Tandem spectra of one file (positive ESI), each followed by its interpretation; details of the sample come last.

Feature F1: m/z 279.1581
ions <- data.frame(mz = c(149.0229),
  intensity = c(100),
  ion = c("C8H5O3+"))
Call: Tentatively Dibutyl phthalate, CCCCOC(=O)c1ccccc1C(=O)OCCCC or a related isomer (C16H22O4, [M+H]+). Class: Benzene and substituted derivatives. (p = 0.52). RT 549 s.
Chance of each structure for C16H22O4 [M+H]+: Dibutyl phthalate, CCCCOC(=O)c1ccccc1C(=O)OCCCC 0.52 | Diisobutyl phthalate, CC(C)COC(=O)c1ccccc1C(=O)OCC(C)C 0.07 | MEHP, CCCCC(CC)COC(=O)c1ccccc1C(=O)O 0.05 | none of these 0.36

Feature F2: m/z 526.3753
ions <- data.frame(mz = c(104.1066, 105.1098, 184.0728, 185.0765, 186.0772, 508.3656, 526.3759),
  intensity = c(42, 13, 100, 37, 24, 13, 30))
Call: The ion is C26H55NO7P+. Class: Glycerophospholipids. What was isolated is the M+2 isotope of that ion. (p = 0.96). RT 549 s.

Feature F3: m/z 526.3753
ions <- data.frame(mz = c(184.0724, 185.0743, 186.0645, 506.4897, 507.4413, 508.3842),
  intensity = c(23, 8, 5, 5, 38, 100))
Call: The ion is C26H55NO7P+. What was isolated is the M+2 isotope of that ion. RT 549 s.

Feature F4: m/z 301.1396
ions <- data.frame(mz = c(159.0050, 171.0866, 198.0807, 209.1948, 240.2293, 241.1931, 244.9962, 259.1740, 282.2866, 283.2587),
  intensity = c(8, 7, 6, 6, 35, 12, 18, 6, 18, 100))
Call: The ion is C16H22NaO4+. Another ion of the same compound would help confirm this. RT 551 s.

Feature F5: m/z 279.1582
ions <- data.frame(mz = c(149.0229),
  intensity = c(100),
  ion = c("C8H5O3+"))
Call: C16H23O4+; most likely C16H22O4 as [M+H]+. No structure assigned. Class: Benzene and substituted derivatives. (p = 0.82). RT 559 s.
Chance of each structure for C16H22O4 [M+H]+: Dibutyl phthalate, CCCCOC(=O)c1ccccc1C(=O)OCCCC 0.30 | Octyl hydrogen phthalate, CCCCCCCCOC(=O)c1ccccc1C(=O)O 0.06 | Diisobutyl phthalate, CC(C)COC(=O)c1ccccc1C(=O)OCC(C)C 0.05 | MEHP, CCCCC(CC)COC(=O)c1ccccc1C(=O)O 0.03 | none of these 0.56

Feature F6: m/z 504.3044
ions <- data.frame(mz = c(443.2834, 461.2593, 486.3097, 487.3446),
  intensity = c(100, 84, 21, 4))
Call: The ion is C23H48NNaO7P+. A better scan would help confirm this. RT 565 s.

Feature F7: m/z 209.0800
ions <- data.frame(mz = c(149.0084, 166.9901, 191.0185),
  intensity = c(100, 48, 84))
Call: Best ion formula, uncertain: C11H13O4+. Much of the strong signal is not assigned to this ion. RT 577 s.

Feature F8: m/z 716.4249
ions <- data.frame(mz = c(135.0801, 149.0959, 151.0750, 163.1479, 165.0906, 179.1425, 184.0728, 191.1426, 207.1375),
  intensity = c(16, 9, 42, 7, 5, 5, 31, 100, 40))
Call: By mass alone: 163.1479 C12H19+, 149.0959 C10H13O+, 135.0801 C9H11O+. Formula candidates: C40H63NO8P+, score 0.29. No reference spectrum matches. RT 590 s.

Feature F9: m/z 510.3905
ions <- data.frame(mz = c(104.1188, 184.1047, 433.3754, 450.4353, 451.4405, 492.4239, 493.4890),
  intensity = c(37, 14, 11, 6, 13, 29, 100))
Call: Best ion formula, uncertain: C26H57NO6P+. A better scan would help confirm this. Much of the strong signal is not assigned to this ion. RT 598 s.

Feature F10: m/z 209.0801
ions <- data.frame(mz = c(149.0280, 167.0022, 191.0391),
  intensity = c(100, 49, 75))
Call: Best ion formula, uncertain: C11H13O4+. A better scan would help confirm this. Much of the strong signal is not assigned to this ion. RT 612 s.

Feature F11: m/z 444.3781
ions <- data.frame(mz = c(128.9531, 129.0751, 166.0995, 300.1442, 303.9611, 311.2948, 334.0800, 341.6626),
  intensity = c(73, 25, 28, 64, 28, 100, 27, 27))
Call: Reads as siloxane background ion. A better scan would help confirm this. (p = 0.93). RT 612 s.

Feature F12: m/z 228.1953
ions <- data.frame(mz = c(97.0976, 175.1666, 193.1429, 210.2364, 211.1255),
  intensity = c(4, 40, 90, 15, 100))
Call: Best ion formula, uncertain: C13H26NO2+. A better scan would help confirm this. Much of the strong signal is not assigned to this ion. RT 617 s.

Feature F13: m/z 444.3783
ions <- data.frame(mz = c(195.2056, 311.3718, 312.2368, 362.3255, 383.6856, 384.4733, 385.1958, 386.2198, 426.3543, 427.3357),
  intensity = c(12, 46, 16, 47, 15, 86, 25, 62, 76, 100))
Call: Reads as siloxane background ion. A better scan would help confirm this. (p = 0.93). RT 620 s.

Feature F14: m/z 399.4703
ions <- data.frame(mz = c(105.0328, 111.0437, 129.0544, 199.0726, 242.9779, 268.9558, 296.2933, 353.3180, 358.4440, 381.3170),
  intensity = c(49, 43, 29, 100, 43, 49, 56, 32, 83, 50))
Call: By mass alone: 129.0544 C6H9O3+, 111.0437 C6H7O2+. Formula: undetermined. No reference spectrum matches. RT 623 s.

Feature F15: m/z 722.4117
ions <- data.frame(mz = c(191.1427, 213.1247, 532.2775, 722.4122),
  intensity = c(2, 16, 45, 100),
  ion = c("C13H19O+", "C13H18NaO+", NA, "precursor"))
Call: [M+Na]+ of C42H57N3O6; best candidate, uncertain: Antioxidant TH-1790, Cc1cc(C(C)(C)C)c(O)c(C)c1Cn1c(=O)n(Cc2c(C)cc(C(C)(C)C)c(O)c2C)c(=O)n(Cc2c(C)cc(C(C)(C)C)c(O)c2C)c1=O. Class: Benzene and substituted derivatives. (p = 0.57). RT 626 s.
Chance of each structure for C42H57N3O6 [M+Na]+: Antioxidant TH-1790, Cc1cc(C(C)(C)C)c(O)c(C)c1Cn1c(=O)n(Cc2c(C)cc(C(C)(C)C)c(O)c2C)c(=O)n(Cc2c(C)cc(C(C)(C)C)c(O)c2C)c1=O 0.57 | CCc1cc(Cn2c(=O)n(Cc3cc(CC)c(O)c(C(C)(C)C)c3)c(=O)n(Cc3cc(CC)c(O)c(C(C)(C)C)c3)c2=O)cc(C(C)(C)C)c1O 0.04 | CC(C)c1cc(Cn2c(=O)n(Cc3cc(C(C)C)c(O)c(C(C)C)c3)c(=O)n(Cc3cc(C(C)C)c(O)c(C(C)C)c3)c2=O)cc(C(C)C)c1O 0.04 | none of these 0.35

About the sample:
Species: Homo sapiens
MS platform: LTQ Velos ETD
Clinical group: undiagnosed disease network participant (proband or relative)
Material: blood plasma
Method: LC-MS/MS lipidomics positive mode
Dataset: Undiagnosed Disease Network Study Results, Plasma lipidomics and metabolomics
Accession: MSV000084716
